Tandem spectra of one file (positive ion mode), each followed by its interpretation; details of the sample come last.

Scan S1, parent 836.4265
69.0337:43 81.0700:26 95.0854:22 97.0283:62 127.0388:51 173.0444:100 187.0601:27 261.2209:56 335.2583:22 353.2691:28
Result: Low-mass fragments fit 95.0854 C7H11+, 81.0700 C6H9+. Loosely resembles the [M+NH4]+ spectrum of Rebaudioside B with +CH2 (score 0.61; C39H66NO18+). RT 3.8 min.

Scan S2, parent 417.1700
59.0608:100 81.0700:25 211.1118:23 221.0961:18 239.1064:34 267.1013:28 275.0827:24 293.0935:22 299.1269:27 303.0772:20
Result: Low-mass fragments fit 81.0700 C6H9+, 59.0608 C2H7N2+. RT 4.0 min.

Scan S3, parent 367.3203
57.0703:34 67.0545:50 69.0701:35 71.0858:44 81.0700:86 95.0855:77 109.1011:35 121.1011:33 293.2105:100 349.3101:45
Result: Precursor loses H2O to 349.3101. C23H43O3+; most likely C23H42O3 as [M+H]+. No structure assigned. Estimated probability 0.71. RT 3.9 min.

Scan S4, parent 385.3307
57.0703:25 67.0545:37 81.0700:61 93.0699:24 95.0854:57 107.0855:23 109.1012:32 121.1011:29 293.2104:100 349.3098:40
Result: Precursor loses 2 H2O to 349.3098. Ion formula probably C23H45O4+. Estimated probability 0.65. RT 3.9 min.

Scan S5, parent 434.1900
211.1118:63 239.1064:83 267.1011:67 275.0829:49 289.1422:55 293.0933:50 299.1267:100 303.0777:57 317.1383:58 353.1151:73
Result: Candidate ion formulas, none certain: C21H28N3O7+ (90% of fragment height). If right, neutral C21H27N3O7, [M+H]+. RT 4.0 min.

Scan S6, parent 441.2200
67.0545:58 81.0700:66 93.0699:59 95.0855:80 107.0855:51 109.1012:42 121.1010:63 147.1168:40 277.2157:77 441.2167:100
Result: Low-mass fragments fit 121.1010 C9H13+, 95.0855 C7H11+, 93.0699 C7H9+, 81.0700 C6H9+, 67.0545 C5H7+. Candidate ion formulas, none certain: C25H33N2O3S+ (96% of fragment height). RT 3.8 min.

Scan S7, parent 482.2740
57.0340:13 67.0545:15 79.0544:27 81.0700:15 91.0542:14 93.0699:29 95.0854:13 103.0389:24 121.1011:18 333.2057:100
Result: C25H40NO8+; most likely C25H36O8 as [M+NH4]+. No structure assigned. Estimated probability 0.82. RT 4.0 min.

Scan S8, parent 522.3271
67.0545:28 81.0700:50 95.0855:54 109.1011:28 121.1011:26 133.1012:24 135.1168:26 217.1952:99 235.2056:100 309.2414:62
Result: Low-mass fragments fit 121.1011 C9H13+, 109.1011 C8H13+, 95.0855 C7H11+, 81.0700 C6H9+, 67.0545 C5H7+. Candidate ion formulas, none certain: C25H48NO10+ (100% of fragment height). RT 3.9 min.

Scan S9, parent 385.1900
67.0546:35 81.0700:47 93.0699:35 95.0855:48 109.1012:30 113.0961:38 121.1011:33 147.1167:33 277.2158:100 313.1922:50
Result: Low-mass fragments fit 147.1167 C11H15+, 95.0855 C7H11+, 93.0699 C7H9+, 81.0700 C6H9+, 67.0546 C5H7+. Candidate ion formulas, none certain: C23H30O3P+ (92% of fragment height). RT 4.1 min.

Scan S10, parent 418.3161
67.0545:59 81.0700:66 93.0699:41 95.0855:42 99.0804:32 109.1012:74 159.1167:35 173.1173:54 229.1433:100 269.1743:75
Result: C22H44NO6+; most likely C22H40O6 as [M+NH4]+. No structure assigned. Estimated probability 0.76. RT 4.1 min.

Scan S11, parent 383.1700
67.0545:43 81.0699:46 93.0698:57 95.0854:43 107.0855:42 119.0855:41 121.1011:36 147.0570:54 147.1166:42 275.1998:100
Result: Low-mass fragments fit 107.0855 C8H11+, 95.0854 C7H11+, 93.0698 C7H9+, 81.0699 C6H9+, 67.0545 C5H7+. RT 3.7 min.

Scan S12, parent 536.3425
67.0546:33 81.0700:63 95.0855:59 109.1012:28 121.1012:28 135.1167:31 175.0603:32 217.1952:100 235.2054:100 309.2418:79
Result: Low-mass fragments fit 135.1167 C10H15+, 109.1012 C8H13+, 95.0855 C7H11+, 81.0700 C6H9+, 67.0546 C5H7+. Candidate ion formulas, none certain: C26H50NO10+ (100% of fragment height). RT 4.1 min.

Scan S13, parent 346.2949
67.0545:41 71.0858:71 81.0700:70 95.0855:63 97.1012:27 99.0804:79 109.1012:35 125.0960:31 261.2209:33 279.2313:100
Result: A weak lead: FA 19:1;O2, C19H36O4, [M+NH4]+. Estimated probability 0.68. RT 4.0 min.

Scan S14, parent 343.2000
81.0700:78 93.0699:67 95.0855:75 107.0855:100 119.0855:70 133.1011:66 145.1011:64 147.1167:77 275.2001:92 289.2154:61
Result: Low-mass fragments fit 147.1167 C11H15+, 119.0855 C9H11+, 107.0855 C8H11+, 95.0855 C7H11+, 81.0700 C6H9+. Candidate ion formulas, none certain: C20H27N2O3+ (91% of fragment height). RT 4.1 min.

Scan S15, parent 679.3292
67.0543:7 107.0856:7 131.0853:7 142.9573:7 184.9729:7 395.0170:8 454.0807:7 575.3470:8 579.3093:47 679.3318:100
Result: Ion formula probably C33H52NaO13+. This ion alone may not settle the call. RT 4.1 min.

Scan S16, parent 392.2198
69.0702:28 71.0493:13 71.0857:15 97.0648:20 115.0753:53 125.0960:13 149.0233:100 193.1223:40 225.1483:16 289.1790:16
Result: Low-mass fragments fit 71.0857 C5H11+, 69.0702 C5H9+. Candidate ion formulas, none certain: C25H30NO3+ (92% of fragment height). RT 3.9 min.

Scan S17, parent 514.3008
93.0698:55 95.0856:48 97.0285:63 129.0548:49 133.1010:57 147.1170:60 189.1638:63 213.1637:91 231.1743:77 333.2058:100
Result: Low-mass fragments fit 147.1170 C11H15+, 133.1010 C10H13+, 95.0856 C7H11+, 93.0698 C7H9+. Candidate ion formulas, none certain: C26H44NO9+ (100% of fragment height). RT 4.1 min.

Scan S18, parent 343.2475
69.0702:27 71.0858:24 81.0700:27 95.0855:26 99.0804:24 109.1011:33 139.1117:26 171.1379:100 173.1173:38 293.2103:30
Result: A weak lead: FA 18:2;O3 methyl ester, C19H34O5, [M+H]+. Estimated probability 0.57. RT 3.7 min.

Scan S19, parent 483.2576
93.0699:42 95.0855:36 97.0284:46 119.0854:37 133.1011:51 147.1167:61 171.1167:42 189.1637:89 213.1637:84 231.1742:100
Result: Ion formula probably C25H39O9+. Estimated probability 0.89. RT 3.7 min.

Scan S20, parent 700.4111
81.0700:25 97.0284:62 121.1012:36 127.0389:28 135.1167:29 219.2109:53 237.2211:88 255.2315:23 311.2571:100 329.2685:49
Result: Low-mass fragments fit 135.1167 C10H15+, 121.1012 C9H13+, 81.0700 C6H9+. Candidate ion formulas, none certain: C32H62NO15+ (100% of fragment height). RT 3.9 min.

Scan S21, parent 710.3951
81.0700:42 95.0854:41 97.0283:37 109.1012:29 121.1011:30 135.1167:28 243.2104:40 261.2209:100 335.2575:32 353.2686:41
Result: Low-mass fragments fit 135.1167 C10H15+, 121.1011 C9H13+, 109.1012 C8H13+, 95.0854 C7H11+, 81.0700 C6H9+. Candidate ion formulas, none certain: C33H60NO15+ (100% of fragment height). RT 3.8 min.

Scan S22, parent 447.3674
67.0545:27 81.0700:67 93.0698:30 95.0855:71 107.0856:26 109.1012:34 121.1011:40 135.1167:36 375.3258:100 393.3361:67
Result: Precursor loses 3 H2O to 393.3361. C25H51O6+; most likely C25H50O6 as [M+H]+. No structure assigned. A better scan would help confirm this. Estimated probability 0.81. RT 4.0 min.

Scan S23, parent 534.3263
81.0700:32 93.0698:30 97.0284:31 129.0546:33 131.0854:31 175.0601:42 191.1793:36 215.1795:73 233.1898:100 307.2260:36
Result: Ion formula probably C26H48NO10+. Estimated probability 0.60. RT 3.9 min.

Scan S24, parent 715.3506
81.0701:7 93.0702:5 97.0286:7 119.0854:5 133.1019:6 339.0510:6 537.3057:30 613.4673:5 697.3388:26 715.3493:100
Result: Precursor loses H2O to 697.3388. Low-mass fragments fit 133.1019 C10H13+, 119.0854 C9H11+, 93.0702 C7H9+, 81.0701 C6H9+. RT 3.8 min.

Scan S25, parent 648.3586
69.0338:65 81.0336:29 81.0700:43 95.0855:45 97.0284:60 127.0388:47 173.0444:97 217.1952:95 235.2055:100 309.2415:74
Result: C31H54NO13+; most likely C31H50O13 as [M+NH4]+. No structure assigned. Estimated probability 0.81. RT 3.9 min.

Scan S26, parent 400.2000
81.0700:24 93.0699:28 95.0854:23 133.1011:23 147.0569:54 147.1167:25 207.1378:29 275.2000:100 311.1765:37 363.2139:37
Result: Low-mass fragments fit 147.1167 C11H15+, 133.1011 C10H13+, 95.0854 C7H11+, 93.0699 C7H9+, 81.0700 C6H9+. RT 3.7 min.

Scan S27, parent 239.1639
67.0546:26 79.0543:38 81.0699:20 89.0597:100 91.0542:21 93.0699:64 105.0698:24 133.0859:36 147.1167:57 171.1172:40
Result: C14H23O3+; most likely C14H22O3 as [M+H]+. No structure assigned. Estimated probability 0.74. RT 4.1 min.

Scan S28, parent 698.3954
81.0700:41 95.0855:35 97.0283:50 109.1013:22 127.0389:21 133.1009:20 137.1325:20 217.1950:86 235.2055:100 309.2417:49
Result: Low-mass fragments fit 137.1325 C10H17+, 133.1009 C10H13+, 109.1013 C8H13+, 95.0855 C7H11+, 81.0700 C6H9+. Candidate ion formulas, none certain: C32H60NO15+ (100% of fragment height). RT 3.7 min.

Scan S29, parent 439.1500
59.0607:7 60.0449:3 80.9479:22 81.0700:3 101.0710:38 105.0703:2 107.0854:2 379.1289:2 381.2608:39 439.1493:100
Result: Low-mass fragments fit 105.0703 C8H9+, 101.0710 C4H9N2O+, 81.0700 C6H9+, 60.0449 C2H6NO+, 59.0607 C2H7N2+. RT 4.0 min.

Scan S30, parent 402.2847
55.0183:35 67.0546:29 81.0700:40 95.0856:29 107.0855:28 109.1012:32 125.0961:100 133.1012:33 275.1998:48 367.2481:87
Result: Precursor loses H2O + NH3 to 367.2481. C21H40NO6+; most likely C21H36O6 as [M+NH4]+. No structure assigned. Estimated probability 0.75. RT 4.0 min.

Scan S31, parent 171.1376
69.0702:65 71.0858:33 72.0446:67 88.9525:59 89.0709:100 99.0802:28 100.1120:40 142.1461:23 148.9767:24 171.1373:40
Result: C10H19O2+; most likely C10H18O2 as [M+H]+. No structure assigned. Much of the strong signal is not assigned to this ion. RT 3.7 min.

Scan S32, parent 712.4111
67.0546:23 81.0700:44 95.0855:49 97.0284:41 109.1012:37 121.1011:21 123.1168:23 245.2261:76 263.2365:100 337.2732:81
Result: Low-mass fragments fit 123.1168 C9H15+, 109.1012 C8H13+, 95.0855 C7H11+, 81.0700 C6H9+, 67.0546 C5H7+. Candidate ion formulas, none certain: C33H62NO15+ (100% of fragment height). RT 3.9 min.

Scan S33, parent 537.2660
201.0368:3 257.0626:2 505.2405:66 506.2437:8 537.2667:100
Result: Precursor loses CH4O to 505.2405. C26H42NaO10+; most likely C26H42O10 as [M+Na]+. No structure assigned. Estimated probability 0.77. RT 3.7 min.

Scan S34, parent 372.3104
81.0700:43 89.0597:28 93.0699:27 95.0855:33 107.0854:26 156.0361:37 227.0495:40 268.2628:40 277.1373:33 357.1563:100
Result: The ion is C21H42NO4+. Estimated probability 0.93. RT 3.8 min.

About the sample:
Source given for the study: environmental samples
Instrument: Q Exactive
Study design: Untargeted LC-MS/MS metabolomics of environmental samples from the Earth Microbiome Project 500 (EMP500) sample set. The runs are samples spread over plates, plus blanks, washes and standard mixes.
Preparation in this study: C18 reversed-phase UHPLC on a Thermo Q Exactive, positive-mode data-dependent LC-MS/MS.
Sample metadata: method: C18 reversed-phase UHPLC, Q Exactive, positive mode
Dataset: EMP 500 Metabolomics
